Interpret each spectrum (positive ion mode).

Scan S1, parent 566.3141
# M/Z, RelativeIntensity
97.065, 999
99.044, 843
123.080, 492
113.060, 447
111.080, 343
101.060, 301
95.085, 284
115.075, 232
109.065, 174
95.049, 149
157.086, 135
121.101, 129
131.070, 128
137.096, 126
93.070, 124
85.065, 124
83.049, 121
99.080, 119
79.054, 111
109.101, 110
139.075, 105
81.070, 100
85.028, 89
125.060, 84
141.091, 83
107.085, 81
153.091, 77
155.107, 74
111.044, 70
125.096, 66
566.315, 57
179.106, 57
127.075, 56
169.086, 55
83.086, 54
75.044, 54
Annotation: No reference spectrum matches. Formula candidates: C30H48NO7S+ 0.77. Top candidate: [M+H]+ of C30H47NO7S. Under C30H48NO7S+: assigned ions: 179.106 C11H15O2+, 157.086 C8H13O3+, 155.107 C9H15O2+, 115.075 C6H11O2+, 113.060 C6H9O2+, 111.080 C7H11O+, 111.044 C6H7O2+, 109.101 C8H13+, 109.065 C7H9O+, 107.085 C8H11+, 101.060 C5H9O2+, 99.080 C6H11O+, 99.044 C5H7O2+, 97.065 C6H9O+, 95.085 C7H11+, 95.049 C6H7O+, 93.070 C7H9+, 85.065 C5H9O+, 85.028 C4H5O2+, 83.086 C6H11+, 83.049 C5H7O+, 81.070 C6H9+, 79.054 C6H7+, 75.044 C3H7O2+. Eluted at 333 s.

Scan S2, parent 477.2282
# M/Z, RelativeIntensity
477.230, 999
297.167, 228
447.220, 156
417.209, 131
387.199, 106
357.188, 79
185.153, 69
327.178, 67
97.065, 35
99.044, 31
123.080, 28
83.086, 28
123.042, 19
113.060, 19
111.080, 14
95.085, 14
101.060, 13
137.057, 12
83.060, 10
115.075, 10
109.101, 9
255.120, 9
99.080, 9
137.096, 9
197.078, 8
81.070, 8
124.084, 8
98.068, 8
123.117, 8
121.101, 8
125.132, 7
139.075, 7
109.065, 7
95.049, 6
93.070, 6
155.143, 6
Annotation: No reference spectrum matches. No formula scored well. Low-mass fragments fit 113.060 C6H9O2+, 111.080 C7H11O+, 101.060 C5H9O2+, 99.044 C5H7O2+, 97.065 C6H9O+, 95.085 C7H11+, 83.086 C6H11+. Eluted at 333 s.

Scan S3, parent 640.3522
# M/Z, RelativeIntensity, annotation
97.065, 999, C6H9O+
99.044, 813, C5H7O2+
123.080, 559, 
113.060, 398, C6H9O2+
95.085, 350, C7H11+
111.080, 347, C7H11O+
101.060, 277, C5H9O2+
115.075, 273, C6H11O2+
89.060, 207, C4H9O2+
137.096, 170, 
95.049, 156, C6H7O+
109.065, 155, C7H9O+
93.070, 149, C7H9+
131.070, 149, 
109.101, 144, C8H13+
157.086, 135, C8H13O3+
85.065, 133, C5H9O+
121.101, 130, 
81.070, 128, C6H9+
99.080, 124, C6H11O+
133.086, 123, C6H13O3+
87.044, 120, C4H7O2+
107.085, 118, C8H11+
123.042, 106, 
640.356, 106, precursor
79.054, 102, C6H7+
125.060, 95, 
83.049, 95, C5H7O+
139.075, 92, 
85.028, 89, C4H5O2+
155.107, 77, C9H15O2+
83.086, 73, C6H11+
111.044, 71, C6H7O2+
153.091, 70, 
169.086, 70, 
141.091, 69, 
Annotation: Tentative composition C29H54NO14+. This ion alone may not settle the call. Confidence 0.57. Eluted at 333 s.

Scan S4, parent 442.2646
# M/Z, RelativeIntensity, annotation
185.153, 999, C11H21O2+
203.164, 298, C11H23O3+
103.039, 272, C4H7O3+
155.143, 215, C10H19O+
83.086, 104, C6H11+
123.117, 73, 
215.164, 66, C12H23O3+
143.143, 39, 
125.132, 39, 
173.153, 37, 
99.080, 28, 
81.070, 28, 
123.080, 16, 
95.085, 13, 
109.101, 11, 
113.096, 11, 
Annotation: Likely formula C19H36O10 ([M+NH4]+, ion C19H40NO10+). Confidence 0.85. Eluted at 333 s.

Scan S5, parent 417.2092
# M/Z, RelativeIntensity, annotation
417.209, 999, precursor
327.178, 351, C15H28NaO6+
387.199, 176, C17H32NaO8+
357.188, 84, C16H30NaO7+
185.153, 61, C11H21O2+
245.063, 48, C8H14NaO7+
215.052, 43, C7H12NaO6+
83.086, 29, C6H11+
155.143, 18, C10H19O+
103.039, 17, C4H7O3+
185.042, 14, C6H10NaO5+
125.132, 12, 
123.117, 11, 
99.080, 8, 
81.070, 8, 
97.065, 7, 
Annotation: Likely formula C18H34O9 ([M+Na]+, ion C18H34NaO9+). This ion alone may not settle the call. Confidence 0.89. Eluted at 333 s.

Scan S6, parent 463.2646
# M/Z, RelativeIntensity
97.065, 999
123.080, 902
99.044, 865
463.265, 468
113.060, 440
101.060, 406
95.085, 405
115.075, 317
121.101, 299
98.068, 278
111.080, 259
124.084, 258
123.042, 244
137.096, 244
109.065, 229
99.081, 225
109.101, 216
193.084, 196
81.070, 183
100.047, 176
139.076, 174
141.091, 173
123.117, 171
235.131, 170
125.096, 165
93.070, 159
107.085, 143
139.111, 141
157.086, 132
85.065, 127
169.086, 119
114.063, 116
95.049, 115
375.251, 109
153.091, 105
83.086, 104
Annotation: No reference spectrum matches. Formula candidates: C21H39N2O9+ 0.29. Low-mass fragments fit 157.086 C8H13O3+, 139.111 C9H15O+, 115.075 C6H11O2+, 113.060 C6H9O2+, 111.080 C7H11O+, 109.101 C8H13+, 109.065 C7H9O+, 107.085 C8H11+, 101.060 C5H9O2+, 99.081 C6H11O+, 99.044 C5H7O2+, 97.065 C6H9O+, 95.085 C7H11+, 95.049 C6H7O+, 93.070 C7H9+, 85.065 C5H9O+, 83.086 C6H11+, 81.070 C6H9+. Eluted at 334 s.

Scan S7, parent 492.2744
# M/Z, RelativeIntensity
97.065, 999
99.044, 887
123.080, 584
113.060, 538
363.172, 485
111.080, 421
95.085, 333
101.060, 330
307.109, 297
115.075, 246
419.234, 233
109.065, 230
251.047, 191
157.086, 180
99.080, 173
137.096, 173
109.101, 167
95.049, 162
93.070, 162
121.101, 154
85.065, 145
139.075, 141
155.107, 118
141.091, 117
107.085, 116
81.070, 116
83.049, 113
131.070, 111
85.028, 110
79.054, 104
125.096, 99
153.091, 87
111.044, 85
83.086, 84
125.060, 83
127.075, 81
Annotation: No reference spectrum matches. Formula candidates: C22H42N3O7S+ 0.26. Low-mass fragments fit 157.086 C8H13O3+, 155.107 C9H15O2+, 115.075 C6H11O2+, 113.060 C6H9O2+, 111.080 C7H11O+, 111.044 C6H7O2+, 109.101 C8H13+, 109.065 C7H9O+, 107.085 C8H11+, 101.060 C5H9O2+, 99.080 C6H11O+, 99.044 C5H7O2+, 97.065 C6H9O+, 95.085 C7H11+, 95.049 C6H7O+, 93.070 C7H9+, 85.065 C5H9O+, 85.028 C4H5O2+, 83.086 C6H11+, 83.049 C5H7O+, 81.070 C6H9+, 79.054 C6H7+. Eluted at 335 s.

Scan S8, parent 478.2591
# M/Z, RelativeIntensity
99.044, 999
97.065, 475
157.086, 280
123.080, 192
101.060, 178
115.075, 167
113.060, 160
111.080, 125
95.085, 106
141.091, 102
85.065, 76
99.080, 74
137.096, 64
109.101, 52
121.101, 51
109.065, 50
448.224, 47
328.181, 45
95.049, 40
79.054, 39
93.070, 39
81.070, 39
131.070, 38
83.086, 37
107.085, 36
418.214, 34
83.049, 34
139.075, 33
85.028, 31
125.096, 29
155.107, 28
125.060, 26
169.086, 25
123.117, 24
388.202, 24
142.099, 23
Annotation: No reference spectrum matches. Formula candidates: C29H36NO5+ 0.89. Under C29H36NO5+: assigned ions: 157.086 C8H13O3+, 115.075 C6H11O2+, 113.060 C6H9O2+, 111.080 C7H11O+, 109.101 C8H13+, 109.065 C7H9O+, 101.060 C5H9O2+, 99.080 C6H11O+, 99.044 C5H7O2+, 97.065 C6H9O+, 95.085 C7H11+, 85.065 C5H9O+. Eluted at 336 s.

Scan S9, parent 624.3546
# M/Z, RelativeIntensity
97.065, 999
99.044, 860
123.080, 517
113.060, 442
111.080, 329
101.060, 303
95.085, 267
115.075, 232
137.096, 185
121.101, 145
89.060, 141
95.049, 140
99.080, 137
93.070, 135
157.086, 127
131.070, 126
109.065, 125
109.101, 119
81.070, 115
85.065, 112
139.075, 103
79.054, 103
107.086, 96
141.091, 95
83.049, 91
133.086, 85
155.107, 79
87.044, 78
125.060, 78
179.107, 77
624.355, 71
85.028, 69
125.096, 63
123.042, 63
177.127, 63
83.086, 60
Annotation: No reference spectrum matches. Formula candidates: C36H50NO8+ 0.25. Low-mass fragments fit 157.086 C8H13O3+, 155.107 C9H15O2+, 133.086 C6H13O3+, 115.075 C6H11O2+, 113.060 C6H9O2+, 111.080 C7H11O+, 109.101 C8H13+, 109.065 C7H9O+, 107.086 C8H11+, 101.060 C5H9O2+, 99.080 C6H11O+, 99.044 C5H7O2+, 97.065 C6H9O+, 95.085 C7H11+, 95.049 C6H7O+, 93.070 C7H9+, 89.060 C4H9O2+, 87.044 C4H7O2+, 85.065 C5H9O+, 85.028 C4H5O2+, 83.086 C6H11+, 83.049 C5H7O+, 81.070 C6H9+, 79.054 C6H7+. Eluted at 336 s.

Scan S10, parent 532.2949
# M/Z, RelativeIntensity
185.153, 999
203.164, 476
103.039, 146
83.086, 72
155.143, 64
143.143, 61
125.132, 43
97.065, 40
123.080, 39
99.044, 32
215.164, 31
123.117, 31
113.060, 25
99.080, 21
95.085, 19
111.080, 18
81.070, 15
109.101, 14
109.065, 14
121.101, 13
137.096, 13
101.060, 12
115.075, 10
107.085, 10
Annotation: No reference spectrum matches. Formula candidates: C26H46NO8S+ 0.44. Low-mass fragments fit 155.143 C10H19O+, 143.143 C9H19O+, 103.039 C4H7O3+, 83.086 C6H11+. Eluted at 337 s.

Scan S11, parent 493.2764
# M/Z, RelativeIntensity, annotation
97.065, 999, C6H9O+
99.044, 796, C5H7O2+
123.080, 612, 
113.060, 463, C6H9O2+
123.042, 374, 
111.080, 350, C7H11O+
413.323, 342, 
101.060, 313, C5H9O2+
95.086, 309, C7H11+
98.068, 248, 
115.075, 229, C6H11O2+
109.101, 207, C8H13+
137.096, 202, 
109.065, 189, C7H9O+
137.057, 181, 
121.101, 180, 
100.047, 180, 
99.080, 165, C6H11O+
107.085, 156, C8H11+
95.049, 156, C6H7O+
83.086, 150, C6H11+
193.083, 149, 
81.070, 147, C6H9+
93.070, 144, C7H9+
124.084, 139, 
85.065, 135, C5H9O+
114.063, 131, 
139.075, 128, 
79.054, 123, C6H7+
131.070, 120, 
157.085, 114, C8H13O3+
85.028, 107, C4H5O2+
123.116, 103, 
83.049, 100, C5H7O+
153.091, 100, 
179.105, 97, 
Annotation: Tentative composition C22H41N2O10+. This ion alone may not settle the call. Confidence 0.72. Eluted at 337 s.

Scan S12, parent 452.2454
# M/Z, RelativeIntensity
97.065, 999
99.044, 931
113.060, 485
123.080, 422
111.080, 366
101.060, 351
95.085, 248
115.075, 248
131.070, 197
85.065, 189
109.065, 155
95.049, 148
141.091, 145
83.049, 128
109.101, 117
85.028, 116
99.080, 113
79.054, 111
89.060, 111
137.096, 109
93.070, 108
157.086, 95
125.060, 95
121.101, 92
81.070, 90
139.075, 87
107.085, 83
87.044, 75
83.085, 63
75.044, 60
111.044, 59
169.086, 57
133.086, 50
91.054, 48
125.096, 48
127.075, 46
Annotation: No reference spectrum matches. Formula candidates: C24H38NO5S+ 0.28. Low-mass fragments fit 157.086 C8H13O3+, 133.086 C6H13O3+, 115.075 C6H11O2+, 113.060 C6H9O2+, 111.080 C7H11O+, 111.044 C6H7O2+, 109.101 C8H13+, 109.065 C7H9O+, 107.085 C8H11+, 101.060 C5H9O2+, 99.080 C6H11O+, 99.044 C5H7O2+, 97.065 C6H9O+, 95.085 C7H11+, 95.049 C6H7O+, 93.070 C7H9+, 89.060 C4H9O2+, 87.044 C4H7O2+, 85.065 C5H9O+, 85.028 C4H5O2+, 83.085 C6H11+, 83.049 C5H7O+, 81.070 C6H9+, 79.054 C6H7+, 75.044 C3H7O2+. Eluted at 338 s.

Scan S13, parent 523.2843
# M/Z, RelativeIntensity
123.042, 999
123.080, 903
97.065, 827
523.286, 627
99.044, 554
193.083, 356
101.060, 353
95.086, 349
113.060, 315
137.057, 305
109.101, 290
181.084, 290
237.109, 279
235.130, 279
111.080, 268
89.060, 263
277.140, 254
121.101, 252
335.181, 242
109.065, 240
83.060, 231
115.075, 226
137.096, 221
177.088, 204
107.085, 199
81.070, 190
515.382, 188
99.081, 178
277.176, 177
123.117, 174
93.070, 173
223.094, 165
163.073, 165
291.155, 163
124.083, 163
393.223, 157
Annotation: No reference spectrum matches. No formula scored well. Low-mass fragments fit 115.075 C6H11O2+, 113.060 C6H9O2+, 111.080 C7H11O+, 109.101 C8H13+, 109.065 C7H9O+, 107.085 C8H11+, 101.060 C5H9O2+, 99.081 C6H11O+, 99.044 C5H7O2+, 97.065 C6H9O+, 95.086 C7H11+, 93.070 C7H9+, 89.060 C4H9O2+, 83.060 C4H7N2+, 81.070 C6H9+. Commonly read as 89.060 (polyethylene glycol unit), though other structures fit. Eluted at 338 s.

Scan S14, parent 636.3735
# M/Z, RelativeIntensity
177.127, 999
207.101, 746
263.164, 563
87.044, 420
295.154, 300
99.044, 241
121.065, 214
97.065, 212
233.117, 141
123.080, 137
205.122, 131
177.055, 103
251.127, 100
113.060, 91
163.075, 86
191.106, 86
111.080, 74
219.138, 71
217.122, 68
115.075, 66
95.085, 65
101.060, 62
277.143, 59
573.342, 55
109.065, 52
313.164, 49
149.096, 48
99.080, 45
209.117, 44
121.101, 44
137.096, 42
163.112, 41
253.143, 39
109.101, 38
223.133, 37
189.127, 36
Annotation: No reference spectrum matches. Formula candidates: C34H54NO10+ 0.56. Top candidate: [M+NH4]+ of C34H50O10. Under C34H54NO10+: peaks explained: 573.342 C33H49O8+, 313.164 C16H25O6+, 295.154 C16H23O5+, 277.143 C16H21O4+, 263.164 C16H23O3+, 251.127 C14H19O4+, 233.117 C14H17O3+, 219.138 C14H19O2+, 217.122 C14H17O2+, 209.117 C12H17O3+, 207.101 C12H15O3+, 205.122 C13H17O2+, 191.106 C12H15O2+, 177.127 C12H17O+, 177.055 C10H9O3+, 163.112 C11H15O+, 163.075 C10H11O2+, 149.096 C10H13O+, 121.065 C8H9O+, 115.075 C6H11O2+, 113.060 C6H9O2+, 111.080 C7H11O+, 109.065 C7H9O+, 101.060 C5H9O2+, 99.080 C6H11O+, 99.044 C5H7O2+, 97.065 C6H9O+, 95.085 C7H11+, 87.044 C4H7O2+. Eluted at 340 s.

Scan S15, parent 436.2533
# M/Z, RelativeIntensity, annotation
99.044, 999, C5H7O2+
97.065, 792, C6H9O+
113.060, 520, C6H9O2+
123.080, 404, 
101.060, 310, C5H9O2+
111.080, 284, C7H11O+
95.085, 243, C7H11+
115.075, 218, C6H11O2+
157.086, 193, C8H13O3+
141.091, 160, 
85.065, 153, C5H9O+
99.080, 137, C6H11O+
109.065, 132, C7H9O+
121.101, 118, 
83.049, 117, C5H7O+
109.101, 112, C8H13+
137.096, 110, 
95.049, 107, C6H7O+
131.070, 100, 
81.070, 95, C6H9+
93.070, 94, C7H9+
79.054, 94, C6H7+
107.085, 78, C8H11+
85.028, 76, C4H5O2+
139.075, 70, 
125.060, 65, 
127.075, 56, 
115.039, 56, C5H7O3+
125.096, 54, 
83.086, 53, C6H11+
169.086, 52, 
142.099, 50, 
153.091, 49, 
155.106, 49, C9H15O2+
111.044, 45, C6H7O2+
127.039, 42, C6H7O3+
Annotation: Likely formula C20H34O9 ([M+NH4]+, ion C20H38NO9+). Confidence 0.87. Eluted at 341 s.

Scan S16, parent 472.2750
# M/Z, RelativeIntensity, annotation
103.039, 999, C4H7O3+
155.143, 860, C10H19O+
185.153, 854, C11H21O2+
123.117, 263, 
215.164, 219, C12H23O3+
173.154, 179, C10H21O2+
203.164, 143, C11H23O3+
83.086, 101, C6H11+
99.080, 84, C6H11O+
81.070, 78, C6H9+
97.065, 60, C6H9O+
123.080, 49, 
183.138, 47, C11H19O2+
245.175, 39, 
109.101, 38, 
233.175, 37, 
99.044, 36, 
153.127, 36, 
125.132, 36, 
113.060, 35, 
95.085, 33, 
113.096, 31, 
121.101, 27, 
111.081, 24, 
111.117, 22, 
85.065, 20, 
137.096, 19, 
141.127, 19, 
143.143, 18, 
107.085, 18, 
97.101, 16, 
101.059, 16, 
109.065, 15, 
135.116, 14, 
151.112, 13, 
119.085, 12, 
Annotation: Likely formula C20H38O11 ([M+NH4]+, ion C20H42NO11+). Confidence 0.86. Eluted at 342 s.

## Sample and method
Acquired on: Q Exactive
Method: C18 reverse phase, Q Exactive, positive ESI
Run type: blank
Dataset: Lab ETNP 2017 and 2018
MassIVE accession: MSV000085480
